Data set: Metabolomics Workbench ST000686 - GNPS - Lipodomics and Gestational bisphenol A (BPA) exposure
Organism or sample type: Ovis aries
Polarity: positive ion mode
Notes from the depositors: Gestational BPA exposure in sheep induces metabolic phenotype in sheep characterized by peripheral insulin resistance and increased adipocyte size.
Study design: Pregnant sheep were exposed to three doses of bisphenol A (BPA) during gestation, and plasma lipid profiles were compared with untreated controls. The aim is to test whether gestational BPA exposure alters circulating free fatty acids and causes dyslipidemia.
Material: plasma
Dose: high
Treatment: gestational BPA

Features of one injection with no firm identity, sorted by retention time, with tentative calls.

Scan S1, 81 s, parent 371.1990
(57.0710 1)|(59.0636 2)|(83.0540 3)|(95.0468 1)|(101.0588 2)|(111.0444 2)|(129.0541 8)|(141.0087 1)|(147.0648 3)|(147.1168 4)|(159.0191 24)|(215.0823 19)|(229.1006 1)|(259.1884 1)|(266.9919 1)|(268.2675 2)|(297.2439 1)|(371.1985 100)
Fragments with one fitting formula: 147.1168 C11H15+. Candidate ion formulas, none certain: C21H27N2O4+, score 0.18.

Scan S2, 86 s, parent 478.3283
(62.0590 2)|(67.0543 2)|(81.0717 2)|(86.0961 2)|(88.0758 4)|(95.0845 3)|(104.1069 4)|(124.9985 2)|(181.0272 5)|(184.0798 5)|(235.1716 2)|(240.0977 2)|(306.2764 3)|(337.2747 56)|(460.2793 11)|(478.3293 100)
Fragments with one fitting formula: 104.1069 C5H14NO+, 88.0758 C4H10NO+. Candidate ion formulas, none certain: C24H49NO6P+, score 0.22.

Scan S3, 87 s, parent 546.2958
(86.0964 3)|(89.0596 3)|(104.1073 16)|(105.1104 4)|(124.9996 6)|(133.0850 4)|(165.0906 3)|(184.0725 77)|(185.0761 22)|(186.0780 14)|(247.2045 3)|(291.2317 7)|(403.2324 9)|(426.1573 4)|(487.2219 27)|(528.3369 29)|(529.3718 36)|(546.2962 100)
Mass differences fit C3H9N to 487.2219. Fragments with one fitting formula: 104.1073 C5H14NO+.

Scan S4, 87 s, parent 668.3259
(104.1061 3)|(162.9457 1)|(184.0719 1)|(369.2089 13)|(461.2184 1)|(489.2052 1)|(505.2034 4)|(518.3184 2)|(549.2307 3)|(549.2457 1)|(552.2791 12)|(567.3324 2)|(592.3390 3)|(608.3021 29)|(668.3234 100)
Mass differences fit C2H4O2 to 608.3021. Fragments with one fitting formula: 104.1061 C5H14NO+.

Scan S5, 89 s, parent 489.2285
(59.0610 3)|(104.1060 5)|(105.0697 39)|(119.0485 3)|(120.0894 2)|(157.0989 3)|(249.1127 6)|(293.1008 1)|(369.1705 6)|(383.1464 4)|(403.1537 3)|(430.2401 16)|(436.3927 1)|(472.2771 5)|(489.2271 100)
Fragments with one fitting formula: 105.0697 C8H9+, 104.1060 C5H14NO+, 59.0610 C2H7N2+.

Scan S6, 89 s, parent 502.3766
(88.0755 26)|(88.1126 25)|(89.0606 11)|(119.0848 18) "C9H11+"|(133.0842 17)|(135.0809 9) "C9H11O+"|(165.0907 16) "C10H13O2+"|(177.1097 10)|(247.2063 13) "C17H27O+"|(291.2323 20)|(313.2736 47) "C19H37O3+ loss of C8H15NO4"|(319.2845 18) "C18H39O4+ loss of C9H13NO3"|(359.2052 55) "C18H31O7+ loss of C9H21N"|(415.2128 22)|(443.2541 28)|(443.2714 68)|(485.2870 9)|(485.3456 100) "C27H49O7+ loss of NH3"
Best ion formula, uncertain: C27H52NO7+.

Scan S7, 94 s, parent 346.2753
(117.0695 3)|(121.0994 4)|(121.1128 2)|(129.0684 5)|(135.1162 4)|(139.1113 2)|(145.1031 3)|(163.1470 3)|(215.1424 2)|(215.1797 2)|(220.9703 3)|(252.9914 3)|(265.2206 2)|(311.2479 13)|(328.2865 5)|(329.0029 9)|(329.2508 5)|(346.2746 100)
Best ion formula, uncertain: C22H36NO2+. This scan alone may not settle the call.

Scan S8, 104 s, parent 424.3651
(89.0603 16)|(133.0855 26)|(177.1114 6)|(195.1220 3)|(239.1490 100) "C10H23O6+ loss of C12H27N"|(407.3378 42) "C22H47O6+ loss of NH3"|(424.3641 57) "C22H50NO6+ (precursor)"
Likely Laureth-5, CCCCCCCCCCCCOCCOCCOCCOCCOCCO or a close isomer (C22H46O6, [M+NH4]+). Likely class: Organooxygen compounds.
Chance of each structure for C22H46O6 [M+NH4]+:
Laureth-5, CCCCCCCCCCCCOCCOCCOCCOCCOCCO: 78%
CCCCCCCCCCC(C)OCCOCCOCCOCCOCCO: 4%
none of these: 18%

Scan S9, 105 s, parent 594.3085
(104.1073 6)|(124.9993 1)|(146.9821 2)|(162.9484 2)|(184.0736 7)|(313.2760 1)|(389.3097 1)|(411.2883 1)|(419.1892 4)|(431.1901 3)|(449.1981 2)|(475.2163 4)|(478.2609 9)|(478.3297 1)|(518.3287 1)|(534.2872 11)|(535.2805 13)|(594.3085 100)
Mass differences fit C2H4O2 to 534.2872. Fragments with one fitting formula: 104.1073 C5H14NO+.

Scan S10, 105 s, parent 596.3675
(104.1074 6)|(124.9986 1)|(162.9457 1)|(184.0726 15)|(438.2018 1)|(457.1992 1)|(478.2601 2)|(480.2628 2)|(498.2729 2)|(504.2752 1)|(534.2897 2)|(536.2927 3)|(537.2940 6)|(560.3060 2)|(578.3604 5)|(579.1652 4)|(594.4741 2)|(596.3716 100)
Mass differences fit C3H9N to 537.2940. Fragments with one fitting formula: 104.1074 C5H14NO+. Candidate ion formulas, none certain: C32H51N3NaO6+, score 0.15. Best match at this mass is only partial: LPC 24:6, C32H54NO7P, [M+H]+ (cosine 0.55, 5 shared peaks).

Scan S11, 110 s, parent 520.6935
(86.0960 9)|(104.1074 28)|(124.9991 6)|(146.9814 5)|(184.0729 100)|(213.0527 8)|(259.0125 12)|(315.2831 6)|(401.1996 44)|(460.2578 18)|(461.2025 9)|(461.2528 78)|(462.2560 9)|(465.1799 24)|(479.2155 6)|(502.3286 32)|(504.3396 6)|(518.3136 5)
Fragments with one fitting formula: 104.1074 C5H14NO+, 86.0960 C5H12N+.

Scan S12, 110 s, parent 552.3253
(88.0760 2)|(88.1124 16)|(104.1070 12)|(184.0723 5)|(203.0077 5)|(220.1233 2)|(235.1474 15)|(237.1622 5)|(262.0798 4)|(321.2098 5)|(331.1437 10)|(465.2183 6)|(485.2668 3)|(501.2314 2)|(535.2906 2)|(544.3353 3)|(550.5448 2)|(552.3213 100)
Fragments with one fitting formula: 104.1070 C5H14NO+, 88.1124 C5H14N+, 88.0760 C4H10NO+.

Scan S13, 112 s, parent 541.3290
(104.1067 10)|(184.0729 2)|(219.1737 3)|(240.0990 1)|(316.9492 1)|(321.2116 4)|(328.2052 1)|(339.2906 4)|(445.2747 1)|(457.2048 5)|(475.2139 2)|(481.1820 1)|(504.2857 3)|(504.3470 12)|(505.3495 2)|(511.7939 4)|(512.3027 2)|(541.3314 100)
Fragments with one fitting formula: 104.1067 C5H14NO+.

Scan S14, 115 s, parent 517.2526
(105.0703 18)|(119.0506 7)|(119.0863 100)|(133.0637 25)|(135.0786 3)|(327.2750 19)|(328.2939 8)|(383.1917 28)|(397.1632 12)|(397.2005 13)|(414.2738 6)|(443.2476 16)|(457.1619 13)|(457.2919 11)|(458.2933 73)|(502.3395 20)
Mass differences fit C2H2O3 to 443.2476. Fragments with one fitting formula: 119.0863 C9H11+, 105.0703 C8H9+.

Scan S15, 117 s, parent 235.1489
(57.0723 8)|(179.1051 18)|(190.0773 7)|(203.0847 5)|(205.0997 39) "C16H13+ loss of C2H6"|(219.1163 11) "C17H15+ loss of CH4"|(220.1246 100)|(235.1481 68) "C18H19+ (precursor)"
Best ion formula, uncertain: C18H19+.

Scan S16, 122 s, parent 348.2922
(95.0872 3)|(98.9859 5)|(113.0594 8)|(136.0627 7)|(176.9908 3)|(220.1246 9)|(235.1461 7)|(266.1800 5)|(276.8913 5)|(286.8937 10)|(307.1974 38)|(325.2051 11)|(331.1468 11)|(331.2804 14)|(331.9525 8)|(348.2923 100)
Best ion formula, uncertain: C22H38NO2+. This scan alone may not settle the call.

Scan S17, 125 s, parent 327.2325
(98.9840 14)|(129.0694 8) "C10H9+ loss of C12H22O2"|(133.0993 8)|(135.1161 6) "C10H15+ loss of C12H16O2"|(145.0997 7) "C11H13+ loss of C11H18O2"|(155.0855 6) "C12H11+ loss of C10H20O2"|(168.0552 5)|(171.1157 5) "C13H15+ loss of C9H16O2"|(174.9913 9)|(211.1481 6) "C16H19+ loss of C6H12O2"|(243.1438 6)|(250.9997 11)|(251.0443 5)|(267.2118 14) "C20H27+ loss of C2H4O2"|(285.1862 5) "C19H25O2+ loss of C3H6"|(295.2453 6)|(309.2212 7) "C22H29O+ loss of H2O"|(327.2315 100) "C22H31O2+ (precursor)"
Best ion formula, uncertain: C22H31O2+.

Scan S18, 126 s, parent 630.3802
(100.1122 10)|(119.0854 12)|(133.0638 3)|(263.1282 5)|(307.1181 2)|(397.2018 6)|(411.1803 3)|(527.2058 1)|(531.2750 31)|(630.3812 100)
Fragments with one fitting formula: 119.0854 C9H11+, 100.1122 C6H14N+. Candidate ion formulas, none certain: C39H52NO6+, score 0.14; C32H57NO9P+, score 0.09.

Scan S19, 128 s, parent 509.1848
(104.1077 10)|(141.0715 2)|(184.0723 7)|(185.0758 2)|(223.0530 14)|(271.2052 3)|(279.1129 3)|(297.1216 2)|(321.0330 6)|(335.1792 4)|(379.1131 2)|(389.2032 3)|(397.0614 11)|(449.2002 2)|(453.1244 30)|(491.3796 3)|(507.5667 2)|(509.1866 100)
Fragments with one fitting formula: 104.1077 C5H14NO+.

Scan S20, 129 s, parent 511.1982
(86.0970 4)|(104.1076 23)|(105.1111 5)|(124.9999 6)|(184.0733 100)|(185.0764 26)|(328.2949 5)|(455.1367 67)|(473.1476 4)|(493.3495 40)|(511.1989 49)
Mass differences fit C4H8 to 455.1367. Fragments with one fitting formula: 104.1076 C5H14NO+.

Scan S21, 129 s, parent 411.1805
(105.0706 4)|(133.0642 100) "C9H9O+"|(277.1078 8) "C15H17O5+ loss of C9H10O"|(351.3141 3)|(411.1792 78) "C24H27O6+ (precursor)"
Best ion formula, uncertain: C24H27O6+.
Chance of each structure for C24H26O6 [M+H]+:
CCc1ccc(C(=O)OC2COC3C(OC(=O)c4ccc(CC)cc4)COC23)cc1: 5%
Cc1cc(C)cc(C(=O)OC2COC3C2OC2OC(c4cc(C)cc(C)c4)OC23)c1 (in silico): 4%
Cc1cc(C)cc(C(=O)OC2COC3C(OC(=O)c4cc(C)cc(C)c4)COC23)c1 (in silico): 3%
none of these: 88%

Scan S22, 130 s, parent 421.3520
(89.0593 15)|(133.0867 17)|(177.1139 5)|(195.1257 5)|(239.1486 100) "C10H23O6+ loss of C13H26"|(257.0044 6)|(274.9750 3)|(279.2119 6)|(320.2032 5)|(347.2430 5)|(361.1458 8)|(361.2242 20)|(379.2343 14)|(421.3504 57) "C23H49O6+ (precursor)"
Likely formula C23H48O6 ([M+H]+, ion C23H49O6+). Likely class: Organooxygen compounds. This scan alone may not settle the call.

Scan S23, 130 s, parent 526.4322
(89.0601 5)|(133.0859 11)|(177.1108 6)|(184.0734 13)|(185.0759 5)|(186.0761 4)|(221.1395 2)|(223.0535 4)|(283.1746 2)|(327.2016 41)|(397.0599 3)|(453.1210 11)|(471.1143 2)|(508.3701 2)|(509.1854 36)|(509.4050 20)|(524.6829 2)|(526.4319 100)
Mass differences fit NH3 to 509.4050. Fragments with one fitting formula: 89.0601 C4H9O2+.

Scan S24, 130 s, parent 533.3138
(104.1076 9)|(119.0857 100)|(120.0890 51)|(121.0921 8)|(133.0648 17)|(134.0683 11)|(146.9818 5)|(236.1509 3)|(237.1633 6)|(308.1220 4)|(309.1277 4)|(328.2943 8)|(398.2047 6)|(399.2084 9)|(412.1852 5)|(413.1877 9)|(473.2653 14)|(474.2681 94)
Fragments with one fitting formula: 119.0857 C9H11+, 104.1076 C5H14NO+.

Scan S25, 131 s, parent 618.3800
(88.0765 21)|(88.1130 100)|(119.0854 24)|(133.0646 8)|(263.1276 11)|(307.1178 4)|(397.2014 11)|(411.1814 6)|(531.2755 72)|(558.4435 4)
Fragments with one fitting formula: 119.0854 C9H11+, 88.1130 C5H14N+, 88.0765 C4H10NO+. Candidate ion formulas, none certain: C38H52NO6+, score 0.12.
